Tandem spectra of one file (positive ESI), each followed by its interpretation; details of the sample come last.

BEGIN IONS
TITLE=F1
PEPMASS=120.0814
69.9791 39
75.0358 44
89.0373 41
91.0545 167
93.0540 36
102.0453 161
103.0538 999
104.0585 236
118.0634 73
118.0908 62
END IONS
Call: Precursor loses NH3 to 103.0538. Ion formula C8H10N+; adduct and structure open. A better scan would help confirm this. (p = 0.98). Eluted at 32 s.

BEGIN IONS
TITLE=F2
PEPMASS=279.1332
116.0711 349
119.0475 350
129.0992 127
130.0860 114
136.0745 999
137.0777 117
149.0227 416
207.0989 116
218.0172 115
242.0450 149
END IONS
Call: C14H19N2O4+; most likely C14H18N2O4 as [M+H]+. No structure assigned. Class: Carboxylic acids and derivatives. (p = 0.77). Eluted at 47 s.

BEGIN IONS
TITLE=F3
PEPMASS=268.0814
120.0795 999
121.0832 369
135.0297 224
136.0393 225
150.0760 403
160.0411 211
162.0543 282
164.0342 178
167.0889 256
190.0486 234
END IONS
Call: Precursor loses C5H8O4 to 136.0393. C12H14NO6+; most likely C12H13NO6 as [M+H]+. No structure assigned. (p = 0.83). Eluted at 33 s.

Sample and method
Source: Homo sapiens
Acquired on: maXis
Preparation in this study: C18 reversed-phase LC-MS/MS, positive polarity, maXis instrument.
Material: stool
Clinical group: inflammatory bowel disease
Method: C18 LC-MS/MS, positive mode, maXis
Data set: IBD Biobank Stool Samples - C18-LC-MS/MS Positive Polarity
MassIVE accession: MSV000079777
